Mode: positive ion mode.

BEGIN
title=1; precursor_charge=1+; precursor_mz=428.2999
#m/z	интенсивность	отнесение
60.0812	6	C3H10N+
67.0543	5	C5H7+
81.0700	7	C6H9+
85.0284	19	C4H5O2+
95.0855	5	C7H11+
107.0856	5	C8H11+
109.1012	5	C8H13+
114.0661	5
119.0857	7	C9H11+
133.1014	6	C10H13+
189.1640	9	C14H21+
209.1171	100	C12H17O3+
210.1204	44
251.1273	15
252.1311	11
367.1376	4
410.1521	5
428.3009	43	C23H42NO6+ (precursor)
END
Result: Tentative composition C23H42NO6+. A better scan would help confirm this. Eluted at 4.5 min.

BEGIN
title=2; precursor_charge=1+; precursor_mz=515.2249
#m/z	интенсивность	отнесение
61.0400	9
81.0699	15	C6H9+
85.0285	14	C4H5O2+
95.0854	18	C7H11+
109.1009	15	C8H13+
119.0853	17	C9H11+
133.1014	9	C10H13+
137.1322	17	C10H17+
147.0801	23	C10H11O+
155.1424	9	C10H19O+
165.0908	20	C10H13O2+
167.0707	9	C9H11O3+
285.1856	9	C19H25O2+
303.1952	81	C19H27O3+
303.2289	11	C18H32NaO2+
304.1971	31
339.1933	100	C20H28NaO3+ (C6H8O6 lost)
357.2030	44	C20H30NaO4+ (C6H6O5 lost)
END
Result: Tentative composition C26H36NaO9+. Eluted at 4.4 min.

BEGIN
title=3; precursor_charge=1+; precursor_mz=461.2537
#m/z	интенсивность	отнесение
81.0700	6	C6H9+
85.0284	9	C4H5O2+
95.0855	6	C7H11+
109.1009	8	C8H13+
119.0856	17	C9H11+
123.1167	6	C9H15+
141.0183	13	C6H5O4+
145.1015	10	C11H13+
157.1012	7	C12H13+
171.1168	38	C13H15+
173.0117	5
185.1326	5	C14H17+
209.1169	32	C12H17O3+
249.1854	6	C16H25O2+
251.1278	17	C14H19O4+
285.2010	100
286.2072	6
341.1276	15
END
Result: Ion formula C26H37O7+; adduct and structure open. A better scan would help confirm this. Eluted at 4.6 min.

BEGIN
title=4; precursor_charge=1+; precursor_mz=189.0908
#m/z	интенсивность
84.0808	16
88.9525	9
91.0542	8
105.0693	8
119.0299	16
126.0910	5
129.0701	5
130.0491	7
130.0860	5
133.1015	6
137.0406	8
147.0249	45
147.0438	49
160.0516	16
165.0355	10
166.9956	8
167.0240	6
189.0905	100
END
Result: Neutral losses: C3H6 to 147.0438, C2H4O2 to 129.0701. Low-mass fragments fit 133.1015 C10H13+, 129.0701 C10H9+, 105.0693 C8H9+, 91.0542 C7H7+, 84.0808 C5H10N+. Possible markers: 91.0542 (benzyl or tropylium), 84.0808 (lysine or pipecolate immonium). Formula: undetermined. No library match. Eluted at 4.8 min.

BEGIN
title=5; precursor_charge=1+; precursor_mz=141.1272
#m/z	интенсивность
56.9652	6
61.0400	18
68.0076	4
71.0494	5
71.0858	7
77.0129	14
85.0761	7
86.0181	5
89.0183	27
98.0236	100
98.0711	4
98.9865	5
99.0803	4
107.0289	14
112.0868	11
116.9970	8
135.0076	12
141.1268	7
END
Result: C9H17O+; most likely C9H16O as [M+H]+. No structure assigned. Much of the strong signal is not assigned to this ion. Eluted at 4.6 min.

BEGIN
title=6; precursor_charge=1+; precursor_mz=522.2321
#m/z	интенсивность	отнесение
61.0400	10
70.0655	8	C4H8N+
72.0810	32	C4H10N+
81.0701	6	C6H9+
85.0285	6	C4H5O2+
90.0372	8
95.0856	7	C7H11+
98.0598	13	C5H8NO+
109.1013	5	C8H13+
114.0661	25
135.1169	4	C10H15+
151.0389	39	C8H7O3+
196.1694	35	C12H22NO+
208.1695	26	C13H22NO+
285.1955	11
345.2149	14
346.2004	100	C20H28NO4+ (C6H8O6 lost)
347.2107	6
END
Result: Tentative composition C26H36NO10+. Eluted at 4.5 min.

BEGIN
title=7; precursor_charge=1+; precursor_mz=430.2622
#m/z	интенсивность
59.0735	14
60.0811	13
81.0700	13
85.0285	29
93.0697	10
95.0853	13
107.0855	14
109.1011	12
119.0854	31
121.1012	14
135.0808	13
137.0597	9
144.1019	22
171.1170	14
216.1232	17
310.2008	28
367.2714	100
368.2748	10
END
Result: Candidate ion formulas, none certain: C22H40NO5S+ (score 0.61, explains 100%). If C22H40NO5S+: fragment formulas: 310.2008 C17H28NO4+, 216.1232 C10H18NO4+, 171.1170 C13H15+, 144.1019 C7H14NO2+, 137.0597 C8H9O2+, 135.0808 C9H11O+, 121.1012 C9H13+, 119.0854 C9H11+, 109.1011 C8H13+, 107.0855 C8H11+, 95.0853 C7H11+, 93.0697 C7H9+, 85.0285 C4H5O2+, 81.0700 C6H9+, 60.0811 C3H10N+. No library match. Eluted at 4.4 min.

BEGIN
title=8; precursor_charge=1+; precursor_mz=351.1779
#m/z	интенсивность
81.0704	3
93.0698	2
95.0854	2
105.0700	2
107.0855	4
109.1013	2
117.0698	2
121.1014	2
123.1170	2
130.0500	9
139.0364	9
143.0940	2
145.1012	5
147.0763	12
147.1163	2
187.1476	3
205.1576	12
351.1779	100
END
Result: Low-mass fragments fit 147.1163 C11H15+, 147.0763 C5H11N2O3+, 145.1012 C11H13+, 130.0500 C5H8NO3+, 123.1170 C9H15+, 121.1014 C9H13+, 117.0698 C9H9+, 109.1013 C8H13+, 107.0855 C8H11+, 105.0700 C8H9+, 95.0854 C7H11+, 93.0698 C7H9+, 81.0704 C6H9+. Formula: undetermined. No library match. Eluted at 4.9 min.

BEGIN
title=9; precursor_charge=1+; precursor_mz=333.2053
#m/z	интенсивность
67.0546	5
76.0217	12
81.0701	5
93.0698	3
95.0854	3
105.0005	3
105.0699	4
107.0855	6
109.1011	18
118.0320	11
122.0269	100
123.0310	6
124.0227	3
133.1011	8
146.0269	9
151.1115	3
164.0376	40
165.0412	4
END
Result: Tentative composition C20H29O4+. Much of the strong signal is not assigned to this ion. Eluted at 4.3 min.

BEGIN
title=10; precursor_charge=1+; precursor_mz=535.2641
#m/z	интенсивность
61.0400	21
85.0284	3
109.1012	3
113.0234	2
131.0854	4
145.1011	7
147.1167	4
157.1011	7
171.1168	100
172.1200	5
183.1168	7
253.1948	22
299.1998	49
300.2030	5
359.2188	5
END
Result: Low-mass fragments fit 171.1168 C13H15+, 157.1011 C12H13+, 145.1011 C11H13+. Candidate ion formulas, none certain: C27H39N2O9+ (score 0.43, explains 98%). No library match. Eluted at 4.4 min.

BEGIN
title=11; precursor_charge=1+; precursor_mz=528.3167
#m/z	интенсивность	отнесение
61.0400	20
81.0701	30	C6H9+
85.0285	100	C4H5O2+
95.0854	23	C7H11+
107.0854	10	C8H11+
109.1011	17	C8H13+
121.1009	21	C9H13+
131.0852	19	C10H11+
135.1170	16	C10H15+
141.0183	21	C6H5O4+
271.2046	21	C19H27O+
281.2256	25	C21H29+
287.2007	18	C19H27O2+
288.2024	31
289.2159	42	C19H29O2+
299.2360	94	C21H31O+
317.2477	33	C21H33O2+
335.2201	18
END
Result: Tentative composition C27H46NO9+. Eluted at 4.7 min.

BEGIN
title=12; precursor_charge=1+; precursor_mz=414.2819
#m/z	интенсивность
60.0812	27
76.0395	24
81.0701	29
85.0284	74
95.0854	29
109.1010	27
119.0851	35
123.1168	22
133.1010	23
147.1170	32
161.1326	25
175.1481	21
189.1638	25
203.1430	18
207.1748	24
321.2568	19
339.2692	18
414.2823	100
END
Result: Low-mass fragments fit 161.1326 C12H17+, 147.1170 C11H15+, 133.1010 C10H13+, 123.1168 C9H15+, 119.0851 C9H11+, 109.1010 C8H13+, 95.0854 C7H11+, 85.0284 C4H5O2+, 81.0701 C6H9+, 76.0395 C2H6NO2+, 60.0812 C3H10N+. Possible markers: 85.0284 (the acylcarnitine marker). Candidate ion formulas, none certain: C20H41NNaO6+ (score 0.10, explains 91%). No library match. Eluted at 4.9 min.

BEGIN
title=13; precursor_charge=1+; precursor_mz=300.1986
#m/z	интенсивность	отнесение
67.0545	25	C5H7+
69.0703	35	C5H9+
79.0544	31	C6H7+
81.0699	53	C6H9+
85.0284	93	C4H5O2+
93.0696	47	C7H9+
95.0854	68	C7H11+
107.0856	46	C8H11+ (C8H19NO2S lost)
109.1013	14	C8H13+ (C8H17NO2S lost)
111.1166	14	C8H15+ (C8H15NO2S lost)
121.1012	33	C9H13+ (C7H17NO2S lost)
123.1165	22	C9H15+ (C7H15NO2S lost)
131.0854	28	C10H11+ (C6H19NO2S lost)
139.0752	22	C8H11O2+ (C8H19NS lost)
161.1329	27	C12H17+ (C4H13NO2S lost)
162.0225	14
163.1483	100	C12H19+ (C4H11NO2S lost)
283.1719	34	C16H27O2S+ (NH3 lost)
END
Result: Tentative composition C16H30NO2S+. Eluted at 4.9 min.

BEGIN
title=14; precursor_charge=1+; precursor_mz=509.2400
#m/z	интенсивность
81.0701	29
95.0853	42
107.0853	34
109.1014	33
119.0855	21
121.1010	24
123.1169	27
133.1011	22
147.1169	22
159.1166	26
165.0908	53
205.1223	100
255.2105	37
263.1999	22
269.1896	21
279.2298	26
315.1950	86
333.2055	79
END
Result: Low-mass fragments fit 159.1166 C12H15+, 147.1169 C11H15+, 133.1011 C10H13+, 123.1169 C9H15+, 121.1010 C9H13+, 119.0855 C9H11+, 109.1014 C8H13+, 107.0853 C8H11+, 95.0853 C7H11+, 81.0701 C6H9+. Formula: undetermined. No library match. Eluted at 4.2 min.

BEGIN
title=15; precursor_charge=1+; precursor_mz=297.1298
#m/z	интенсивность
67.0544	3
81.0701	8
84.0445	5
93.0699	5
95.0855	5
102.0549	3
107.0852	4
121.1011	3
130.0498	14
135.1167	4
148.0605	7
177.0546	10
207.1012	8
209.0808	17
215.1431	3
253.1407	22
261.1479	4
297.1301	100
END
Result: Neutral losses: CO2 to 253.1407. Low-mass fragments fit 148.0605 C5H10NO4+, 135.1167 C10H15+, 130.0498 C5H8NO3+, 121.1011 C9H13+, 107.0852 C8H11+, 102.0549 C4H8NO2+, 95.0855 C7H11+, 93.0699 C7H9+, 84.0445 C4H6NO+, 81.0701 C6H9+, 67.0544 C5H7+. Possible markers: 84.0445 (glutamate or glutamine fragment). Formula: undetermined. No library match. Eluted at 4.2 min.

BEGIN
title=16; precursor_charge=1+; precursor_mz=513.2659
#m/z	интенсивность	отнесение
76.0394	49
95.0854	21	C7H11+
109.1014	30	C8H13+
121.1010	22	C9H13+
123.1166	21	C9H15+
133.1012	16	C10H13+
135.1167	29	C10H15+
145.1012	15	C11H13+
147.1168	20	C11H15+
159.1166	17	C12H15+
161.1322	21	C12H17+
173.1324	17	C13H17+
255.2104	22	C19H27+
285.2569	15	C21H33+
301.2148	48	C18H30NaO2+
302.2179	15
319.2267	19	C20H31O3+ (C4H11NaO7 lost)
337.2343	100	C18H34NaO4+ (C6H8O6 lost)
END
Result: C24H42NaO10+; most likely C24H42O10 as [M+Na]+. No structure assigned. Class: Fatty Acyls. This ion alone may not settle the call. Eluted at 4.8 min.

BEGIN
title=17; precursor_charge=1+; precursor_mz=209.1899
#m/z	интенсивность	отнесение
67.0546	23	C5H7+ (C9H18O lost)
69.0701	65	C5H9+ (C9H16O lost)
81.0699	52	C6H9+ (C8H16O lost)
83.0856	35	C6H11+ (C8H14O lost)
84.9598	100
93.0699	33	C7H9+ (C7H16O lost)
95.0854	53	C7H11+ (C7H14O lost)
102.9702	22
107.0853	32	C8H11+ (C6H14O lost)
109.1011	39	C8H13+ (C6H12O lost)
121.1009	52	C9H13+ (C5H12O lost)
123.1166	22	C9H15+ (C5H10O lost)
135.1169	39	C10H15+ (C4H10O lost)
143.9966	31
149.1326	25	C11H17+ (C3H8O lost)
186.9828	27
191.1793	69	C14H23+ (H2O lost)
209.1900	73	C14H25O+ (precursor)
END
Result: Ion formula C14H25O+; adduct and structure open. Eluted at 4.8 min.

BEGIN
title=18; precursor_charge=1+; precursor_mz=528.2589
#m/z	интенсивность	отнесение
61.0399	33
81.0699	44	C6H9+
95.0855	27	C7H11+
109.1012	28	C8H13+
147.1167	29	C11H15+
161.1321	33	C12H17+
189.1275	38	C13H17O+
193.1225	32	C12H17O2+
253.1941	33	C19H25+
255.2113	45	C19H27+
271.2059	42	C19H27O+
299.1998	69	C20H27O2+
299.2370	28	C21H31O+
309.2563	96	C23H33+
317.2121	54	C20H29O3+
337.2514	47	C24H33O+ (C2H9NO7S lost)
355.2635	80	C24H35O2+ (C2H7NO6S lost)
430.2955	100	C26H40NO4+ (H2O4S lost)
END
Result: C26H42NO8S+; most likely C26H41NO8S as [M+H]+. No structure assigned. Class: Steroids and steroid derivatives. Eluted at 4.3 min.
Possible structures for C26H41NO8S [M+H]+ (probability): CC(CCC(=O)NCC(=O)O)C1CCC2C3CCC4CC(OS(=O)(=O)O)CCC4(C)C3CC(=O)C12C (in silico) (0.12); something else (0.88)

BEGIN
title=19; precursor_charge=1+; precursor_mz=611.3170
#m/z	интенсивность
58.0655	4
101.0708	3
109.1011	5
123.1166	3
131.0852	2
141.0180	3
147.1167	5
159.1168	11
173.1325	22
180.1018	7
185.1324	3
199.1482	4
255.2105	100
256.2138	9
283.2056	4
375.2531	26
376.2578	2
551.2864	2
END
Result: Low-mass fragments fit 173.1325 C13H17+, 159.1168 C12H15+, 109.1011 C8H13+. Candidate ion formulas, none certain: C30H47N2O11+ (score 0.24, explains 100%). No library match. Eluted at 4.3 min.

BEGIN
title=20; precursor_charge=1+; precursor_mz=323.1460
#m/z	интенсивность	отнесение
55.0548	4	C4H7+
61.0400	5
67.0546	5	C5H7+
69.0702	9	C5H9+
81.0699	10	C6H9+
83.0856	5	C6H11+
93.0700	5	C7H9+
95.0856	10	C7H11+
97.1011	6	C7H13+
107.0854	4	C8H11+
109.1012	9	C8H13+
121.1012	8	C9H13+
123.1168	5	C9H15+
135.1169	3	C10H15+ (C5H9NaO6 lost)
149.0235	5	C8H5O3+ (C7H19NaO3 lost)
149.1325	6	C11H17+ (C4H7NaO6 lost)
279.1562	54	C14H24NaO4+ (CO2 lost)
323.1461	100	C15H24NaO6+ (precursor)
END
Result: Tentative composition C15H24NaO6+. Eluted at 4.6 min.

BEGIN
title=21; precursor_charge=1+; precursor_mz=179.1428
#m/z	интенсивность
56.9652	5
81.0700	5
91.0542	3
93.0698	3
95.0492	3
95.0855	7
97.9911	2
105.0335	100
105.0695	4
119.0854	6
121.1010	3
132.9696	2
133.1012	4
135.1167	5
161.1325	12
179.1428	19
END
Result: Ion formula C12H19O+; adduct and structure open. Possibly formed in the source. Much of the strong signal is not assigned to this ion. Eluted at 4.5 min.

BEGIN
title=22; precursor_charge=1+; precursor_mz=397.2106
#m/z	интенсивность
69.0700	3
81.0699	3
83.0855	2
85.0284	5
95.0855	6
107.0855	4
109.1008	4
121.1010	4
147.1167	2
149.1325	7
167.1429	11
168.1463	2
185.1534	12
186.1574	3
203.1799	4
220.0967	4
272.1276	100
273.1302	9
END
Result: Low-mass fragments fit 167.1429 C11H19O+, 149.1325 C11H17+, 95.0855 C7H11+. Formula: undetermined. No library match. Eluted at 4.3 min.

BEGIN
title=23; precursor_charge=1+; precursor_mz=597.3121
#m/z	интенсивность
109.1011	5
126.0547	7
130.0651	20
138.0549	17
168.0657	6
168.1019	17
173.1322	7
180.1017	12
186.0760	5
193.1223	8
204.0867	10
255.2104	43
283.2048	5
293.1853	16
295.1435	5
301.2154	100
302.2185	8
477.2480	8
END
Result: Low-mass fragments fit 173.1322 C13H17+, 168.0657 C8H10NO3+, 138.0549 C7H8NO2+, 130.0651 C9H8N+, 126.0547 C6H8NO2+, 109.1011 C8H13+. Possible markers: 130.0651 (indole methylene). Candidate ion formulas, none certain: C28H45N4O10+ (score 0.16, explains 96%). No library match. Eluted at 4.4 min.

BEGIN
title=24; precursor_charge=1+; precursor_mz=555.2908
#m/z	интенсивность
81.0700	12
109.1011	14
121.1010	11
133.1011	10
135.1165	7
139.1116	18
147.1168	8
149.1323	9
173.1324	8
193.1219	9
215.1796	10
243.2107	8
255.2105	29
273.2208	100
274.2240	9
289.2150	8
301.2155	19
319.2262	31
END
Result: Low-mass fragments fit 173.1324 C13H17+, 149.1323 C11H17+, 147.1168 C11H15+, 139.1116 C9H15O+, 135.1165 C10H15+, 133.1011 C10H13+, 121.1010 C9H13+, 109.1011 C8H13+, 81.0700 C6H9+. Candidate ion formulas, none certain: C27H43N2O10+ (score 0.48, explains 100%). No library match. Eluted at 4.6 min.

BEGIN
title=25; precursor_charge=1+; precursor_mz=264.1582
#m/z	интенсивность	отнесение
71.0858	12	C5H11+ (C10H11NO3 lost)
81.0700	16	C6H9+ (C9H13NO3 lost)
83.0493	11	C5H7O+ (C10H15NO2 lost)
91.0543	10	C7H7+ (C8H15NO3 lost)
93.0695	17	C7H9+ (C8H13NO3 lost)
95.0855	14	C7H11+ (C8H11NO3 lost)
105.0700	10	C8H9+ (C7H13NO3 lost)
107.0855	12	C8H11+ (C7H11NO3 lost)
119.0856	15	C9H11+ (C6H11NO3 lost)
120.0807	100	C8H10N+ (C7H12O3 lost)
121.1010	19	C9H13+ (C6H9NO3 lost)
130.0497	29	C5H8NO3+ (C10H14 lost)
133.1012	12	C10H13+ (C5H9NO3 lost)
137.0959	13	C9H13O+ (C6H9NO2 lost)
149.0958	23	C10H13O+ (C5H9NO2 lost)
161.0958	11	C11H13O+ (C4H9NO2 lost)
163.0023	20
166.0861	65	C9H12NO2+ (C6H10O lost)
END
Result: Likely Phe-C6:0, CCCCCC(=O)NC(Cc1ccccc1)C(=O)O or a close isomer (C15H21NO3, [M+H]+). Eluted at 4.5 min.
Possible structures for C15H21NO3 [M+H]+ (probability): Phe-C6:0, CCCCCC(=O)NC(Cc1ccccc1)C(=O)O (0.42); something else (0.58)

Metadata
Source: Homo sapiens
Acquired on: Q Exactive
Preparation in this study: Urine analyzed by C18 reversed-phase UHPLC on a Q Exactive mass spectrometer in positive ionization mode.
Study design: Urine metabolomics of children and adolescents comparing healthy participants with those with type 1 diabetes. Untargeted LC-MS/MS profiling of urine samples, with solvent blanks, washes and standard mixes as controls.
Method: C18 RP-UHPLC positive mode, Q Exactive
Clinical group: healthy
Material: urine
Data set: SEED Grants - - Urine
Repository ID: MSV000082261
